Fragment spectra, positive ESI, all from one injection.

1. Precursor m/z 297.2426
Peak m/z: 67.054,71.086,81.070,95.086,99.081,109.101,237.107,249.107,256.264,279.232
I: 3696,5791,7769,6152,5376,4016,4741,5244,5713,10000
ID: Neutral losses: H2O to 279.232. Small ions: 109.101 C8H13+, 99.081 C6H11O+, 95.086 C7H11+, 81.070 C6H9+, 71.086 C5H11+, 67.054 C5H7+. No confident formula. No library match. Eluted at 2.3 min.

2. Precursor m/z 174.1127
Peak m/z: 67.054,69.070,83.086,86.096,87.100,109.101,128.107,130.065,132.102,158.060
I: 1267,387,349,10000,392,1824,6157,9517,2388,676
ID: [M+H]+ of C8H15NO3; a weak lead is N-acetyl-l-leucine, CC(=O)NC(CC(C)C)C(=O)O or something close to it. Class: Carboxylic acids and derivatives. Estimated probability 0.60. Eluted at 2.2 min.
Ranked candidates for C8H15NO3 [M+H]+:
0.60 N-acetyl-l-leucine, CC(=O)NC(CC(C)C)C(=O)O
0.06 N-Acetyl-allo-isoleucine, CCC(C)C(NC(C)=O)C(=O)O
0.06 N-acetyl-d-norleucine, CCCCC(NC(C)=O)C(=O)O
0.28 none of these
Peak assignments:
67.054: C5H7+
86.096: C5H12N+
128.107: C7H14NO+
132.102: C6H14NO2+

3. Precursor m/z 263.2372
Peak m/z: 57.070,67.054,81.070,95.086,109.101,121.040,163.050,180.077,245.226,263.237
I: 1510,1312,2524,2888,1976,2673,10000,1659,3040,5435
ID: Composition C18H31O+; not identified further. This scan alone may not settle the call. Estimated probability 0.98. Eluted at 2.1 min.
Peak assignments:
57.070: C4H9+
67.054: C5H7+
81.070: C6H9+
95.086: C7H11+
109.101: C8H13+
245.226: C18H29+
263.237: C18H31O+ (precursor)

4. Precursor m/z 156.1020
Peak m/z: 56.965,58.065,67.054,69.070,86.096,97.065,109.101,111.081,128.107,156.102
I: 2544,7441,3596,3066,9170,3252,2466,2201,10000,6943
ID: [M+H]+ of C8H13NO2; a weak lead is Bemegride, CCC1(C)CC(=O)NC(=O)C1 or something close to it. Estimated probability 0.54. Eluted at 2.4 min.
Ranked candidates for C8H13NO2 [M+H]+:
0.34 Bemegride, CCC1(C)CC(=O)NC(=O)C1
0.05 3,3-diethylpyrrolidine-2,5-dione, CCC1(CC)CC(=O)NC1=O
0.61 none of these
Peak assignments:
58.065: C3H8N+
67.054: C5H7+
69.070: C5H9+
86.096: C5H12N+
97.065: C6H9O+
111.081: C7H11O+
128.107: C7H14NO+
156.102: C8H14NO2+ (precursor)

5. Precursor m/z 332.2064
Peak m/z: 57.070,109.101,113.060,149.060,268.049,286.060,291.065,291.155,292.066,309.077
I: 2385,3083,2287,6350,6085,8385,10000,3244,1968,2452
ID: Best ion formula, uncertain: C16H30NO6+. This scan alone may not settle the call. Much of the strong signal is not assigned to this ion. Eluted at 2.0 min.

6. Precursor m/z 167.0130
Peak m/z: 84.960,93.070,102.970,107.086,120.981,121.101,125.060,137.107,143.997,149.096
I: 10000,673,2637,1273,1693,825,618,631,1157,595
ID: Reads as inorganic or metal-containing ion. This scan alone may not settle the call. Estimated probability 0.78. Eluted at 2.4 min.

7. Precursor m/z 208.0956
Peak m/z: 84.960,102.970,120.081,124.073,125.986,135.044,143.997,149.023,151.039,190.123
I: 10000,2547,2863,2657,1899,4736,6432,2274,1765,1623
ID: Small ions: 120.081 C8H10N+. No confident formula. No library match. Eluted at 2.3 min.

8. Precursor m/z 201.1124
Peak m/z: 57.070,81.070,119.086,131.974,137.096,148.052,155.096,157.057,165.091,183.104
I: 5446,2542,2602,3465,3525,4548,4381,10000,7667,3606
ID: Ion C10H17O4+, likely [M+H]+ of C10H16O4; structure open. Eluted at 2.0 min.

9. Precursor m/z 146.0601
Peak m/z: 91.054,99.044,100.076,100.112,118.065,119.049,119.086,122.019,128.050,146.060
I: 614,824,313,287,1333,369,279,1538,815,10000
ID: Composition C9H8NO+; not identified further. Eluted at 2.2 min.

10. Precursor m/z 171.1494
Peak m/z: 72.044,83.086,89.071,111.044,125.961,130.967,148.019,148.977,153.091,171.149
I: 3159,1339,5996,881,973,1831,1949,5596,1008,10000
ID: [M+H]+ of C9H18N2O; a weak lead is 3-Cyclohexyl-1,1-dimethylurea, CN(C)C(=O)NC1CCCCC1 or something close to it. Eluted at 2.0 min.

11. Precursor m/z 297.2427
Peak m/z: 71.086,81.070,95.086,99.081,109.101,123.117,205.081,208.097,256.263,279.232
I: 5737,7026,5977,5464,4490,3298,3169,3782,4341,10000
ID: Neutral losses: H2O to 279.232. Small ions: 123.117 C9H15+, 109.101 C8H13+, 99.081 C6H11O+, 95.086 C7H11+, 81.070 C6H9+, 71.086 C5H11+. No confident formula. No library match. Eluted at 2.1 min.

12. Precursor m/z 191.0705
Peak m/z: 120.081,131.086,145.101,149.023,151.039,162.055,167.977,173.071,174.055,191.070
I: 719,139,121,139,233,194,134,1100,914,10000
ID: Neutral losses: C3H6 to 149.023. Small ions: 131.086 C10H11+. No confident formula. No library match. Eluted at 2.2 min.

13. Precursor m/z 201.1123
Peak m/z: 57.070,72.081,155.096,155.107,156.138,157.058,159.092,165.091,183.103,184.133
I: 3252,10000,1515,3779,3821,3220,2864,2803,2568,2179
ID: Best ion formula, uncertain: C10H17O4+. Eluted at 2.4 min.

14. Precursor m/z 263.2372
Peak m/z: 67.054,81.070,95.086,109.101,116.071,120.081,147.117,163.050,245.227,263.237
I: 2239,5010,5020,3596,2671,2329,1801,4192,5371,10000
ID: Neutral losses: H2O to 245.227. Small ions: 109.101 C8H13+, 95.086 C7H11+, 81.070 C6H9+, 67.054 C5H7+. No confident formula. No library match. Eluted at 2.3 min.

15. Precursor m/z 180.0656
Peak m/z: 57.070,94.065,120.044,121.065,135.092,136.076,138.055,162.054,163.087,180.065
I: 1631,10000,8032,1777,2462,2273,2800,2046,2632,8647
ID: [M+H]+ of C9H9NO3; a weak lead is 4-Acetamidobenzoic acid, CC(=O)Nc1ccc(C(=O)O)cc1 or something close to it. Estimated probability 0.62. Eluted at 2.0 min.
Ranked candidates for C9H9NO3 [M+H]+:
0.49 4-Acetamidobenzoic acid, CC(=O)Nc1ccc(C(=O)O)cc1
0.51 none of these
Peak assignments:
94.065: C6H8N+
120.044: C7H6NO+
121.065: C8H9O+
136.076: C8H10NO+
138.055: C7H8NO2+
162.054: C9H8NO2+
180.065: C9H10NO3+ (precursor)

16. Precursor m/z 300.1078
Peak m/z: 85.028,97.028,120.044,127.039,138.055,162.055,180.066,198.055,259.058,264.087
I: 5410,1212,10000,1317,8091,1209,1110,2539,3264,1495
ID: [M+H]+ of C13H17NO7; a weak lead is O=C(O)c1ccccc1NC1OC(CO)C(O)C(O)C1O or something close to it. Estimated probability 0.52. Eluted at 2.1 min.
Ranked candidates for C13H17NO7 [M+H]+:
0.35 O=C(O)c1ccccc1NC1OC(CO)C(O)C(O)C1O
0.06 anthraniloyl-O-glucose, Nc1ccccc1C(=O)OC1OC(CO)C(O)C(O)C1O
0.04 2-[(3,4,5,6-tetrahydroxy-2-oxohexyl)amino]benzoic acid, O=C(O)c1ccccc1NCC(=O)C(O)C(O)C(O)CO
0.55 none of these
Peak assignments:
85.028: C4H5O2+
97.028: C5H5O2+
120.044: C7H6NO+
127.039: C6H7O3+
138.055: C7H8NO2+
162.055: C9H8NO2+
180.066: C9H10NO3+
198.055: C12H8NO2+
264.087: C13H14NO5+

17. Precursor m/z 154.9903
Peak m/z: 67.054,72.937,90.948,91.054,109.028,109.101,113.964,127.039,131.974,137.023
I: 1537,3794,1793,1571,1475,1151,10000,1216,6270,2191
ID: Likely iron adduct ion: FeC4H7N2O+. Estimated probability 0.93. Eluted at 2.2 min.

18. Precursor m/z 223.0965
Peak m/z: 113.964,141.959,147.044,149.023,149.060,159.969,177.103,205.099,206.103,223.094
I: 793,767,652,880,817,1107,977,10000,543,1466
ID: Composition C12H15O4+; not identified further. This scan alone may not settle the call. Much of the strong signal is not assigned to this ion. Eluted at 2.3 min.

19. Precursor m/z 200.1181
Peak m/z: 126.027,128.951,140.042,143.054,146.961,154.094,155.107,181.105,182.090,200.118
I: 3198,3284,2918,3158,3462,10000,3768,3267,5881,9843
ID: No confident formula. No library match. Eluted at 2.3 min.

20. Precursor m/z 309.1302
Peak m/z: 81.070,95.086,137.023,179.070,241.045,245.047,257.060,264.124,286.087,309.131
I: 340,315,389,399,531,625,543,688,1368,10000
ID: Best ion formula, uncertain: C14H22NaO6+. This scan alone may not settle the call. Eluted at 2.2 min.

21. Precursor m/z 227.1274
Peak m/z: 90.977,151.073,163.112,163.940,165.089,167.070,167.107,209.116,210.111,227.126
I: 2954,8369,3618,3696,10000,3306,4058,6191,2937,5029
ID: Neutral losses: H2O to 209.116, C2H4O2 to 167.107, CH2O2 + H2O to 163.112. Small ions: 167.070 C9H11O3+, 163.112 C11H15O+. No confident formula. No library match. Eluted at 2.0 min.

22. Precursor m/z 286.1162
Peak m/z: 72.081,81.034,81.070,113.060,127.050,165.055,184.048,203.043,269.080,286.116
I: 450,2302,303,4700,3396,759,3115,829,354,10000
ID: Small ions: 127.050 C5H7N2O2+, 113.060 C6H9O2+, 81.070 C6H9+, 81.034 C5H5O+, 72.081 C4H10N+. No confident formula. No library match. Eluted at 2.0 min.

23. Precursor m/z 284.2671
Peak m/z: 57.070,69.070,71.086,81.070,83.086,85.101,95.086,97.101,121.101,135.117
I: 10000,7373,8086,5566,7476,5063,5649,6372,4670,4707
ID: Small ions: 83.086 C6H11+, 81.070 C6H9+, 71.086 C5H11+, 69.070 C5H9+, 57.070 C4H9+. No confident formula. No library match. Eluted at 2.3 min.

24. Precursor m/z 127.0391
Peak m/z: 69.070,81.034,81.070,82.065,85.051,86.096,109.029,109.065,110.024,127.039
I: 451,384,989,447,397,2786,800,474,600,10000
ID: Neutral losses: H2O to 109.029, CH2O2 to 81.034. Small ions: 109.029 C6H5O2+, 81.034 C5H5O+. No confident formula. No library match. Eluted at 2.2 min.

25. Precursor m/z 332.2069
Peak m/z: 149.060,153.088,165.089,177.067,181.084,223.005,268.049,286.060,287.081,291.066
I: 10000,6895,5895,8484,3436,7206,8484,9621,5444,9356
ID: Best ion formula, uncertain: C16H30NO6+. This scan alone may not settle the call. Much of the strong signal is not assigned to this ion. Eluted at 2.3 min.

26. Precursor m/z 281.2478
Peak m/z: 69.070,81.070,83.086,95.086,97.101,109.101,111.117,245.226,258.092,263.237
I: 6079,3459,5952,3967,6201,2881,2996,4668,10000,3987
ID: Composition C18H33O2+; not identified further. Class: Fatty Acyls. Estimated probability 1.00. Eluted at 2.4 min.
Peak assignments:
69.070: C5H9+
81.070: C6H9+
83.086: C6H11+
95.086: C7H11+
97.101: C7H13+
109.101: C8H13+
111.117: C8H15+
245.226: C18H29+
263.237: C18H31O+

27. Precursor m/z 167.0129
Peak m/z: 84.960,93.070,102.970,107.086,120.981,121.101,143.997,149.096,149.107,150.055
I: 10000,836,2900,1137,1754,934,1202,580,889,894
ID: Reads as inorganic or metal-containing ion. Estimated probability 0.80. Eluted at 2.2 min.

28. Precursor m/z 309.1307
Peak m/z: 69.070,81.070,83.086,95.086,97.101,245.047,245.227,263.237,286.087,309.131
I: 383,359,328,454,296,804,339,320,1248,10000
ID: Ion C14H22NaO6+, likely [M+Na]+ of C14H22O6; structure open. This scan alone may not settle the call. Estimated probability 0.86. Eluted at 2.0 min.
Peak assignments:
69.070: C5H9+
81.070: C6H9+
83.086: C6H11+
95.086: C7H11+
97.101: C7H13+
309.131: C14H22NaO6+ (precursor)

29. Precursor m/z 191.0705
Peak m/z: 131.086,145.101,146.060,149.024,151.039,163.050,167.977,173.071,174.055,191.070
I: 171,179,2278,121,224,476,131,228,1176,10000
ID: Best ion formula, uncertain: C11H11O3+. Possibly formed in the source. Eluted at 2.4 min.

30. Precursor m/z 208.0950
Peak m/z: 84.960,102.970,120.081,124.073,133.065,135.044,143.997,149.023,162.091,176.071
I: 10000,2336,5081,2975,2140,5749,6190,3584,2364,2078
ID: Best ion formula, uncertain: C9H15NNaO3+. Another ion of the same compound would help confirm this. Eluted at 2.1 min.

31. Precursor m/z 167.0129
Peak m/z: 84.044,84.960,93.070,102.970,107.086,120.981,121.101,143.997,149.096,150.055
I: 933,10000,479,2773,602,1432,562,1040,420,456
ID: Reads as inorganic or metal-containing ion. Estimated probability 0.80. Eluted at 2.0 min.

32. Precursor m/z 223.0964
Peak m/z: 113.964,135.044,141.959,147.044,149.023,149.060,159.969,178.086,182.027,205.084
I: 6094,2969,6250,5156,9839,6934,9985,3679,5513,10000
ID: Ion C12H15O4+, likely [M+H]+ of C12H14O4; structure open. Eluted at 2.1 min.

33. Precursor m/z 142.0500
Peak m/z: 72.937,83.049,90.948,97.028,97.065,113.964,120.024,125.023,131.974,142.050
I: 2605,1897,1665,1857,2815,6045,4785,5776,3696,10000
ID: Composition C6H8NO3+; not identified further. This scan alone may not settle the call. Eluted at 2.3 min.

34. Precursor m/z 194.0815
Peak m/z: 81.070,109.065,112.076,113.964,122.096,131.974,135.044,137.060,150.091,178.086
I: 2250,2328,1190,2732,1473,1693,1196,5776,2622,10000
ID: Composition C10H12NO3+; not identified further. Estimated probability 0.96. Eluted at 2.0 min.
Peak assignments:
81.070: C6H9+
109.065: C7H9O+
112.076: C6H10NO+
122.096: C8H12N+
135.044: C8H7O2+
137.060: C8H9O2+
150.091: C9H12NO+

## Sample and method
Sample origin: Alternaria
MS platform: Q Exactive
Preparation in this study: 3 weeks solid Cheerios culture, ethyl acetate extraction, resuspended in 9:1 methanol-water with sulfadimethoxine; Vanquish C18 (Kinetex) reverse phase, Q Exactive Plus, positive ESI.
Material: fungal culture extract
Extract: ethyl acetate
Method: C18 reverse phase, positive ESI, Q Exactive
Time: 3 weeks
Study: Chemical and Genetic Fungal Diversity
